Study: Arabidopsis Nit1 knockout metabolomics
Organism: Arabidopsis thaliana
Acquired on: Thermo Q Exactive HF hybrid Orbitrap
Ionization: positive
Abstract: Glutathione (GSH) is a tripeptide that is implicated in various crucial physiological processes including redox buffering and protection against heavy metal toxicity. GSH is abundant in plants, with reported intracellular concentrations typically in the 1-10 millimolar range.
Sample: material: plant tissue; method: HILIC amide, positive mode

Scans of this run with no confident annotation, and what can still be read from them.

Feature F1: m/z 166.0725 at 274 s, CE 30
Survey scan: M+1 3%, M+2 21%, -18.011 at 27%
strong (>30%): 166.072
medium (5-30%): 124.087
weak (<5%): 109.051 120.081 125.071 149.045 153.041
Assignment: Best ion formula, uncertain: C6H8N5O+.

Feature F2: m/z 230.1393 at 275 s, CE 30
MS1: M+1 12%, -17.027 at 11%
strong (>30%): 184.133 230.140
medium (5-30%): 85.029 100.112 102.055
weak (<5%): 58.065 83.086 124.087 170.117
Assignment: Tentatively 2-(cyclohexylamino)pentanedioic acid, O=C(O)CCC(NC1CCCCC1)C(=O)O (C11H19NO4, [M+H]+). (p = 0.61).
Chance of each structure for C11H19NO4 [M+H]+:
61% 2-(cyclohexylamino)pentanedioic acid, O=C(O)CCC(NC1CCCCC1)C(=O)O
39% other
Annotated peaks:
m/z 83.086 C6H11+
m/z 85.029 C4H5O2+
m/z 100.112 C6H14N+
m/z 102.055 C4H8NO2+
m/z 184.133 C10H18NO2+
m/z 230.140 C11H20NO4+ (precursor)

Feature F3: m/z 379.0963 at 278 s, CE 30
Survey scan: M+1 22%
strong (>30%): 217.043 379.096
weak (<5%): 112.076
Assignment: Tentatively Hydroxycamalexin-O-hexoside, OCC1OC(Oc2ccc3[nH]cc(-c4nccs4)c3c2)C(O)C(O)C1O or a related isomer (C17H18N2O6S, [M+H]+). (p = 0.60).
Chance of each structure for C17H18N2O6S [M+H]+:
34% Hydroxycamalexin-O-hexoside, OCC1OC(Oc2ccc3[nH]cc(-c4nccs4)c3c2)C(O)C(O)C1O
66% other
Annotated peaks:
m/z 217.043 C11H9N2OS+
m/z 379.096 C17H19N2O6S+ (precursor)

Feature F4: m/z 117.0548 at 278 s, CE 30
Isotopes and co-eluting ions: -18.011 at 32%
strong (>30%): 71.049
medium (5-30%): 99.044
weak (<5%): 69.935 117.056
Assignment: Ion C5H9O3+, likely [M+H]+ of C5H8O3; structure open. (p = 0.88).
Chance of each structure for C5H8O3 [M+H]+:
30% Levulinic acid, CC(=O)CCC(=O)O
7% 2-Oxopentanoic acid, CCCC(=O)C(=O)O
5% alpha-Ketoisovaleric acid, CC(C)C(=O)C(=O)O
3% 5-oxopentanoate, O=CCCCC(=O)O
3% 4-methyloxetane-2-carboxylic acid, CC1CC(C(=O)O)O1
52% other
Annotated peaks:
m/z 71.049 C4H7O+
m/z 99.044 C5H7O2+
m/z 117.056 C5H9O3+ (precursor)

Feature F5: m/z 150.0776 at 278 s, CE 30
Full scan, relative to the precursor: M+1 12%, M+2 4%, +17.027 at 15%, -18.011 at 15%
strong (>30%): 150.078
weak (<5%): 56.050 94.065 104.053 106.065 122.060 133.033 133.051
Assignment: Ion C6H8N5+, likely [M+H]+ of C6H7N5; structure open.

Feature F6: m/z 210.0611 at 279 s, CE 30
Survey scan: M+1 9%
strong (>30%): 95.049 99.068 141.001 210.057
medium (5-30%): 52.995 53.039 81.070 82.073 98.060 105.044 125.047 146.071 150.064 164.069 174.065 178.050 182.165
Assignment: No annotation.

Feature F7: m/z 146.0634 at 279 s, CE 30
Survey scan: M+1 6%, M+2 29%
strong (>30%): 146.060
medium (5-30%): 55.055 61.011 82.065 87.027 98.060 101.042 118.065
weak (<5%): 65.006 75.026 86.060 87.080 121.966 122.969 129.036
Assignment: Mass differences fit NH3 to 129.036, CH3NO to 101.042, CH4S to 98.060. Formula candidates: C6H12NOS+ (74% of fragment height). Assuming C6H12NOS+: peaks explained: 129.036 C6H9OS+, 101.042 C5H9S+, 98.060 C5H8NO+, 87.080 C5H11O+, 87.027 C4H7S+, 86.060 C4H8NO+, 82.065 C5H8N+, 75.026 C3H7S+, 65.006 CH5OS+, 61.011 C2H5S+, 55.055 C4H7+.

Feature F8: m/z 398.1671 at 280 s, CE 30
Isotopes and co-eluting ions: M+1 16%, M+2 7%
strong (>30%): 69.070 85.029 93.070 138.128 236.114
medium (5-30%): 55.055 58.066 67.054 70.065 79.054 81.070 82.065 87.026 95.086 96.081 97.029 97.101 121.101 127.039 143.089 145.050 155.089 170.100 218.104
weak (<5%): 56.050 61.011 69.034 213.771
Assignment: Tentatively 8-methylthiooctylglucosinolate, CSCCCCCCCCC(=NO)SC1OC(CO)C(O)C(O)C1O or a related isomer (C16H31NO6S2, [M+H]+). Class: Organooxygen compounds. (p = 0.63).
Chance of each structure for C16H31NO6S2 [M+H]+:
32% 8-methylthiooctylglucosinolate, CSCCCCCCCCC(=NO)SC1OC(CO)C(O)C(O)C1O
68% other
Annotated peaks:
m/z 55.055 C4H7+
m/z 56.050 C3H6N+
m/z 58.066 C3H8N+
m/z 61.011 C2H5S+
m/z 67.054 C5H7+
m/z 69.034 C4H5O+
m/z 69.070 C5H9+
m/z 70.065 C4H8N+
m/z 79.054 C6H7+
m/z 81.070 C6H9+
m/z 82.065 C5H8N+
m/z 85.029 C4H5O2+
m/z 87.026 C4H7S+
m/z 93.070 C7H9+
m/z 95.086 C7H11+
m/z 96.081 C6H10N+
m/z 97.029 C5H5O2+
m/z 97.101 C7H13+
m/z 121.101 C9H13+
m/z 127.039 C6H7O3+
m/z 138.128 C9H16N+
m/z 143.089 C8H15S+
m/z 145.050 C6H9O4+
m/z 155.089 C9H15S+
m/z 170.100 C9H16NS+
m/z 218.104 C10H20NS2+
m/z 236.114 C10H22NOS2+

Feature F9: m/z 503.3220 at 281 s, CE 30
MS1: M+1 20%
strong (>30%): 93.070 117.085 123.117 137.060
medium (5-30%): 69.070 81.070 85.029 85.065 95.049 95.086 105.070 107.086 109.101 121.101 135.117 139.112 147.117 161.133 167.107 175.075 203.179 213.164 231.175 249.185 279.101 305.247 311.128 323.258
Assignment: The ion is C26H47O9+. This scan alone may not settle the call. (p = 0.91).
Annotated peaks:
m/z 69.070 C5H9+
m/z 81.070 C6H9+
m/z 85.029 C4H5O2+
m/z 85.065 C5H9O+
m/z 93.070 C7H9+
m/z 95.049 C6H7O+
m/z 95.086 C7H11+
m/z 105.070 C8H9+
m/z 107.086 C8H11+
m/z 109.101 C8H13+
m/z 121.101 C9H13+
m/z 123.117 C9H15+
m/z 135.117 C10H15+
m/z 137.060 C8H9O2+
m/z 139.112 C9H15O+
m/z 147.117 C11H15+
m/z 161.133 C12H17+
m/z 167.107 C10H15O2+
m/z 175.075 C11H11O2+
m/z 203.179 C15H23+
m/z 213.164 C16H21+
m/z 231.175 C16H23O+
m/z 249.185 C16H25O2+
m/z 305.247 C20H33O2+
m/z 323.258 C20H35O3+

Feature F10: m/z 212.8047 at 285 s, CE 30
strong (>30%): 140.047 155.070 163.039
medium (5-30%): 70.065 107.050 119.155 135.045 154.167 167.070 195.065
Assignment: No confident match or formula.

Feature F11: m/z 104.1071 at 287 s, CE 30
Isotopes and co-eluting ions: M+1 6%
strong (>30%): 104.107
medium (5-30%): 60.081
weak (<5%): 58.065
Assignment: Best structure, with high confidence: Choline, C[N+](C)(C)CCO (C5H14NO, [M]+). Class: Organonitrogen compounds. (p = 0.93).
Chance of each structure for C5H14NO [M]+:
93% Choline, C[N+](C)(C)CCO
7% other
Annotated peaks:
m/z 58.065 C3H8N+ dimethyliminium
m/z 60.081 C3H10N+ protonated trimethylamine
m/z 104.107 C5H14NO+ (precursor)

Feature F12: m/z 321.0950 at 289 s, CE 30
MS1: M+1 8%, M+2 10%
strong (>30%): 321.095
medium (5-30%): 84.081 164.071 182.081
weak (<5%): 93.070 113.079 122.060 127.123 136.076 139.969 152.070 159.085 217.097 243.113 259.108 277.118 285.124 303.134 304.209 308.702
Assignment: By mass alone: 152.070 C8H10NO2+, 136.076 C8H10NO+, 127.123 C7H15N2+, 122.060 C7H8NO+, 93.070 C7H9+, 84.081 C5H10N+. Often a marker: 84.081 (lysine or pipecolate immonium); isomers are possible.

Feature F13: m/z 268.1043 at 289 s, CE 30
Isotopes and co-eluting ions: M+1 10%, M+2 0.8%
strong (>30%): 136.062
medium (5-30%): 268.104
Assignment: Likely Adenosine, Nc1ncnc2c1ncn2C1OC(CO)C(O)C1O (C10H13N5O4, [M+H]+). (p = 0.81).
Chance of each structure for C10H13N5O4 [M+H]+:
81% Adenosine, Nc1ncnc2c1ncn2C1OC(CO)C(O)C1O
19% other
Annotated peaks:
m/z 136.062 C5H6N5+ protonated adenine
m/z 268.104 C10H14N5O4+ (precursor)

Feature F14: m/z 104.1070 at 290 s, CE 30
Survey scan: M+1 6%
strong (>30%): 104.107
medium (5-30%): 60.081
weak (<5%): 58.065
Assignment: Best structure, with high confidence: Choline, C[N+](C)(C)CCO (C5H14NO, [M]+). Class: Organonitrogen compounds. (p = 0.93).
Chance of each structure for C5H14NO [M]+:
93% Choline, C[N+](C)(C)CCO
7% other
Annotated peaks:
m/z 58.065 C3H8N+ dimethyliminium
m/z 60.081 C3H10N+ protonated trimethylamine
m/z 104.107 C5H14NO+ (precursor)

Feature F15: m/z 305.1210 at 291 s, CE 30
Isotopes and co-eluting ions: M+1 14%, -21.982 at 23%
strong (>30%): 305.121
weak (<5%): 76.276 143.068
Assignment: Best ion formula, uncertain: C11H22NaO8+. This scan alone may not settle the call. (p = 0.70).
Annotated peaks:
m/z 143.068 C5H12NaO3+
m/z 305.121 C11H22NaO8+ (precursor)

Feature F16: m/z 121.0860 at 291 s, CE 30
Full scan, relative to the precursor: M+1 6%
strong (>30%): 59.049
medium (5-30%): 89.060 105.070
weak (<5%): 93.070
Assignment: Tentatively 2-(2-Methoxyethoxy)ethanol, COCCOCCO (C5H12O3, [M+H]+). Class: Organooxygen compounds. (p = 0.64).
Chance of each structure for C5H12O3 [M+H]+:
64% 2-(2-Methoxyethoxy)ethanol, COCCOCCO
36% other
Annotated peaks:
m/z 59.049 C3H7O+
m/z 89.060 C4H9O2+

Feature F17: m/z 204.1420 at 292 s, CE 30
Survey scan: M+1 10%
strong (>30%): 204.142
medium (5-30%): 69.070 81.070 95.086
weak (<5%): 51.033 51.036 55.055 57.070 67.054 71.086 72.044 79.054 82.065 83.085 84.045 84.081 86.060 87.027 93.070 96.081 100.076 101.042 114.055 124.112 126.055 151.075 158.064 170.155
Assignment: Ion C10H22NOS+, likely [M+H]+ of C10H21NOS; structure open. (p = 0.80).
Annotated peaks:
m/z 55.055 C4H7+
m/z 57.070 C4H9+
m/z 67.054 C5H7+
m/z 69.070 C5H9+
m/z 71.086 C5H11+
m/z 72.044 C3H6NO+
m/z 79.054 C6H7+
m/z 81.070 C6H9+
m/z 82.065 C5H8N+
m/z 83.085 C6H11+
m/z 84.045 C4H6NO+
m/z 84.081 C5H10N+
m/z 86.060 C4H8NO+
m/z 87.027 C4H7S+
m/z 93.070 C7H9+
m/z 95.086 C7H11+
m/z 96.081 C6H10N+
m/z 100.076 C5H10NO+
m/z 101.042 C5H9S+
m/z 124.112 C8H14N+
m/z 170.155 C10H20NO+
m/z 204.142 C10H22NOS+ (precursor)

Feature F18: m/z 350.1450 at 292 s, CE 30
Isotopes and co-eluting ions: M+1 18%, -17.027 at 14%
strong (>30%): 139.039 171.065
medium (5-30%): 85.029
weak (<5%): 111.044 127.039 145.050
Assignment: Tentatively COc1ccc(O)c(OC2OC(CO)C(O)C(O)C2O)c1OC or a related isomer (C14H20O9, [M+NH4]+). Class: Organooxygen compounds. (p = 0.51).
Chance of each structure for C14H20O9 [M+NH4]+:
23% Koaburaside, COc1cc(OC2OC(CO)C(O)C(O)C2O)cc(OC)c1O
10% Leonuriside A, COc1cc(O)cc(OC)c1OC1OC(CO)C(O)C(O)C1O
5% COc1ccc(O)c(OC2OC(CO)C(O)C(O)C2O)c1OC
62% other
Annotated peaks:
m/z 85.029 C4H5O2+
m/z 139.039 C7H7O3+
m/z 171.065 C8H11O4+

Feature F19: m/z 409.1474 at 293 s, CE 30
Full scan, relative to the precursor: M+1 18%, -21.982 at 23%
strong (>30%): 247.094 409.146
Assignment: Ion C18H26NaO9+, likely [M+Na]+ of C18H26O9; structure open. (p = 0.99).
Annotated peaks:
m/z 247.094 C12H16NaO4+
m/z 409.146 C18H26NaO9+ (precursor)
